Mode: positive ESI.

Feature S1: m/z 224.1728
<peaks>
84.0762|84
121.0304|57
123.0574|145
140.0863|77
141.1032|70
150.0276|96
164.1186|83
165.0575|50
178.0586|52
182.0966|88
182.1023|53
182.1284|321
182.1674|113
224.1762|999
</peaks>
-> No confident formula. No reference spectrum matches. RT 3.0 min.

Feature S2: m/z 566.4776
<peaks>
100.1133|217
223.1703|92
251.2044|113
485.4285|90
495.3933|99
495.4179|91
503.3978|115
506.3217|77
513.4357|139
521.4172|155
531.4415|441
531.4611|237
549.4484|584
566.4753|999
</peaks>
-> Ion formula probably C34H64NO5+. RT 2.9 min.

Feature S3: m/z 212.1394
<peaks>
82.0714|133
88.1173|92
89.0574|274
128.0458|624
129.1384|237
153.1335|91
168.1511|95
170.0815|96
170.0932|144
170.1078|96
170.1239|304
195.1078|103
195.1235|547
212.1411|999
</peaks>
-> Mass differences fit C3H6 to 170.0932. Fragments with one fitting formula: 129.1384 C7H17N2+. No confident formula. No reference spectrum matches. RT 3.5 min.

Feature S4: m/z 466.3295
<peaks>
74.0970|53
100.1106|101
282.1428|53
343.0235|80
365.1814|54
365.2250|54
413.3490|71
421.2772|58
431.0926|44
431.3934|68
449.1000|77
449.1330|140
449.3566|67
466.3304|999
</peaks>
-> Fragments with one fitting formula: 74.0970 C4H12N+. No confident formula. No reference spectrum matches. RT 3.4 min.

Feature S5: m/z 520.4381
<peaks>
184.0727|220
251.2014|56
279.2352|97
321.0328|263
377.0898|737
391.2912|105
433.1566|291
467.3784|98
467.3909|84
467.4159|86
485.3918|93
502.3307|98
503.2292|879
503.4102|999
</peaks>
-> Ion formula probably C32H58NO4+. RT 2.5 min.

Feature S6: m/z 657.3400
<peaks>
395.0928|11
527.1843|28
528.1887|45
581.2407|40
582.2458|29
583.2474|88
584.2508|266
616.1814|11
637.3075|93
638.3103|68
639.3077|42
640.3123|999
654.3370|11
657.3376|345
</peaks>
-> Mass differences fit NH3 to 640.3123. No confident formula. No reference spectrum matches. RT 2.7 min.

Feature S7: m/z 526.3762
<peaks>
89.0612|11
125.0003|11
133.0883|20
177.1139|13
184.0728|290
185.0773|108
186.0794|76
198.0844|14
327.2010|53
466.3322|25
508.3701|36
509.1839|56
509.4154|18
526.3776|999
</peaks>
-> Ion formula probably C26H55NO7P+. What was isolated is the M+2 isotope of that ion. RT 2.2 min.

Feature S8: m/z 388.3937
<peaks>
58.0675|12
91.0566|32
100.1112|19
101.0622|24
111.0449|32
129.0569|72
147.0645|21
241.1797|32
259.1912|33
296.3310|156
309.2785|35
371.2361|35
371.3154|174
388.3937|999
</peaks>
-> Ion formula C27H50N+; adduct and structure open. RT 3.3 min.

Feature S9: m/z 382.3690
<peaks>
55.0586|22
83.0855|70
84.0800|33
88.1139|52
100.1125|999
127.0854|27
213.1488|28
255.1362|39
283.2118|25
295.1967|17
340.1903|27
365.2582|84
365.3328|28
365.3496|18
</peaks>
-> Ranked ion formulas (unconfirmed): C24H48NO2+ (38% of fragment height). The first would be C24H47NO2 as [M+H]+. Under C24H48NO2+: fragment formulas: 100.1125 C6H14N+, 83.0855 C6H11+. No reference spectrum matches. RT 3.0 min.

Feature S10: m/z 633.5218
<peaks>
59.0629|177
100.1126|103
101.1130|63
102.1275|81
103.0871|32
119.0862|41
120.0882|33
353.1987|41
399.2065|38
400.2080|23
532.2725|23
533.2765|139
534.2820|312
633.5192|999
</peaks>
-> Fragments with one fitting formula: 119.0862 C9H11+, 103.0871 C4H11N2O+, 102.1275 C6H16N+, 100.1126 C6H14N+. No confident formula. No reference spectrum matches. RT 2.8 min.

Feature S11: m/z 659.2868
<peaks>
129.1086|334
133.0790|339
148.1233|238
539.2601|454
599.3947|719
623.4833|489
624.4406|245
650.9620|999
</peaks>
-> Ion formula probably C33H50NaO8P2+. This ion alone may not settle the call. RT 3.4 min.

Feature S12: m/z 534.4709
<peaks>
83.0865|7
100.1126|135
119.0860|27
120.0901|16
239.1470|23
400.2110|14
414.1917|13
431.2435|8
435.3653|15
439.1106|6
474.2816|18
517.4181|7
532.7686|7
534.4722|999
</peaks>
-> Fragments with one fitting formula: 119.0860 C9H11+, 100.1126 C6H14N+, 83.0865 C6H11+. Ranked ion formulas (unconfirmed): C34H64NOS+ (48% of fragment height). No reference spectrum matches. RT 2.5 min.

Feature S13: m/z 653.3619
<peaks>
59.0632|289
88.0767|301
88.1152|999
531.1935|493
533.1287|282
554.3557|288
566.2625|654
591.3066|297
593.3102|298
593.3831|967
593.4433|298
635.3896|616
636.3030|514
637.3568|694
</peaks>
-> Fragments with one fitting formula: 88.0767 C4H10NO+. No confident formula. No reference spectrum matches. RT 3.3 min.

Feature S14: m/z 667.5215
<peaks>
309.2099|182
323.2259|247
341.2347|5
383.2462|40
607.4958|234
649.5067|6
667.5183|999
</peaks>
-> Ranked ion formulas (unconfirmed): C36H75O8S+ (96% of fragment height). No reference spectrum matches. RT 3.1 min.

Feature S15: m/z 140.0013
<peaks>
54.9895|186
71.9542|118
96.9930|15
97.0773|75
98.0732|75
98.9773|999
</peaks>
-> Reads as inorganic or metal-containing ion. RT 3.5 min.

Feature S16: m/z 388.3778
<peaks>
83.0865|74 C6H11+
100.1129|999 C6H14N+
101.0600|31
111.0442|36
129.0517|67
241.1811|43
259.1894|42
328.1013|33
328.2323|84
335.3351|25
353.3390|62
371.2292|79
371.3158|126
388.3781|900 C23H50NO3+ precursor
</peaks>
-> Ion formula probably C23H50NO3+. RT 2.3 min.

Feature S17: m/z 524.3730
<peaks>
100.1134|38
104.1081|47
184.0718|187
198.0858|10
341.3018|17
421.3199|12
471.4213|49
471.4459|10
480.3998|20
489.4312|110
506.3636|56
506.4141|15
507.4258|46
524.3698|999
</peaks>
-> Ion formula C26H55NO7P+; adduct and structure open. RT 3.5 min.

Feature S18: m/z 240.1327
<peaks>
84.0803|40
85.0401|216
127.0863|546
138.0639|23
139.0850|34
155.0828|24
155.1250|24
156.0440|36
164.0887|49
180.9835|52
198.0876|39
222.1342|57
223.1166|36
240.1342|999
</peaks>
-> Fragments with one fitting formula: 85.0401 C3H5N2O+, 84.0803 C5H10N+. No confident formula. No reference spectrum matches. RT 3.4 min.

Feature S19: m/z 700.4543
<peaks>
86.0939|6
356.2913|15 C22H39NNaO+
495.4004|10
517.3854|186 C30H54NaO5+ loss of C5H14NO4P
618.3152|12
640.4393|6
640.5021|9
641.3777|243 C32H59NaO9P+ loss of C3H9N
659.2908|209
700.4515|999 C35H68NNaO9P+ precursor
</peaks>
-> A weak lead: PC 27:1;O, C35H68NO9P, [M+Na]+. RT 3.2 min.

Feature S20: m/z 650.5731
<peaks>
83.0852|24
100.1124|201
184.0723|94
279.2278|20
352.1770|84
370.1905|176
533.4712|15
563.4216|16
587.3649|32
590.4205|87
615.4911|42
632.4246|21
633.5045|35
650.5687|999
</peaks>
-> Fragments with one fitting formula: 100.1124 C6H14N+, 83.0852 C6H11+. No confident formula. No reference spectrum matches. RT 2.9 min.

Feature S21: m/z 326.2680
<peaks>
88.1125|108 C5H14N+
100.1135|67
126.0986|77
127.0812|58
183.1046|87
227.1712|103
264.2676|187 C18H34N+ loss of CH2O3
266.1526|56
285.1067|101
285.2416|367 C17H33O3+ loss of C2H3N
308.2597|481 C19H34NO2+ loss of H2O
309.1630|105
309.2210|60
326.2701|999 C19H36NO3+ precursor
</peaks>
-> Ion formula probably C19H36NO3+. RT 2.2 min.

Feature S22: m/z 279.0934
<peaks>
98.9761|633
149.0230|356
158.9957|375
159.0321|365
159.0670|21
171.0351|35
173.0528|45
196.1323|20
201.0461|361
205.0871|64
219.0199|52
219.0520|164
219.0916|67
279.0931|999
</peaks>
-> Ion formula C18H16OP+; adduct and structure open. Much of the strong signal is not assigned to this ion. RT 2.9 min.

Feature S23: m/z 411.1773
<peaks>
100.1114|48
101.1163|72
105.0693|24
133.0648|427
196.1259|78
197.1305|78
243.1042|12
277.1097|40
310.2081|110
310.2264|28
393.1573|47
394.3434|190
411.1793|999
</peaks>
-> Fragments with one fitting formula: 105.0693 C8H9+, 100.1114 C6H14N+. No confident formula. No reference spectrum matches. RT 2.6 min.

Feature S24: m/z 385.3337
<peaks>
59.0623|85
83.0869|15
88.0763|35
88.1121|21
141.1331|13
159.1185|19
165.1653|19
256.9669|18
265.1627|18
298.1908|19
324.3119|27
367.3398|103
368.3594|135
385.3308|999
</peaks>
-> Fragments with one fitting formula: 88.1121 C5H14N+, 88.0763 C4H10NO+. No confident formula. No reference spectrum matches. RT 3.4 min.

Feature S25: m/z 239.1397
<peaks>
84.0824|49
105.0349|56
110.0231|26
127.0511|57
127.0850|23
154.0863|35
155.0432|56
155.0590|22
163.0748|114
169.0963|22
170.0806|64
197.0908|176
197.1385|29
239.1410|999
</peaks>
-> Fragments with one fitting formula: 110.0231 C5H4NO2+. No confident formula. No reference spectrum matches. RT 2.9 min.

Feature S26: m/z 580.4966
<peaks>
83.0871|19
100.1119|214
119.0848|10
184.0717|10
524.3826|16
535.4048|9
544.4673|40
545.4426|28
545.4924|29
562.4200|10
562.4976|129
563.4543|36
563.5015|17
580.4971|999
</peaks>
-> Ion formula probably C35H66NO5+. A better scan would help confirm this. RT 3.3 min.

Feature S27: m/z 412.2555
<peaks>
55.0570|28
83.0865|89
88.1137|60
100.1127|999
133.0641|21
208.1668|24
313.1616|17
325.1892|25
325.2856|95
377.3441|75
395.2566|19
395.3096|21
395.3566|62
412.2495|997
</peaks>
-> Fragments with one fitting formula: 100.1127 C6H14N+, 83.0865 C6H11+. No confident formula. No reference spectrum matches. RT 2.8 min.

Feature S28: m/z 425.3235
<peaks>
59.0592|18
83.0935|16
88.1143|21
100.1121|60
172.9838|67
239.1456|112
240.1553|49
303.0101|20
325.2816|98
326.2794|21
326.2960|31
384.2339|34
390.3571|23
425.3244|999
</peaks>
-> Ion formula C23H46NaO5+; adduct and structure open. This ion alone may not settle the call. RT 3.5 min.

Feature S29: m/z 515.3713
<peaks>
100.1117|55
101.1102|32
247.1671|181 C14H24NaO2+
265.1770|210 C14H26NaO3+
273.1824|140 C16H26NaO2+
291.1924|75 C16H28NaO3+
323.2259|19
411.1765|48
415.2081|22
416.2194|75
444.3959|25
455.1752|19
462.4039|23
515.3683|999 C30H52NaO5+ precursor
</peaks>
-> Ion formula probably C30H52NaO5+. RT 2.2 min.

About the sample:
Study design: Plasma untargeted metabolomics and lipidomics of scleroderma patients at low or high risk of pulmonary arterial hypertension (PAH) compared with healthy controls. High-risk patients underwent catheterization and were classed as normal, borderline or PAH. Blood was drawn at rest and at peak exercise.
Sample metadata: method: reversed-phase LC-MS, positive mode, QTOF; run type: pooled QC
Project: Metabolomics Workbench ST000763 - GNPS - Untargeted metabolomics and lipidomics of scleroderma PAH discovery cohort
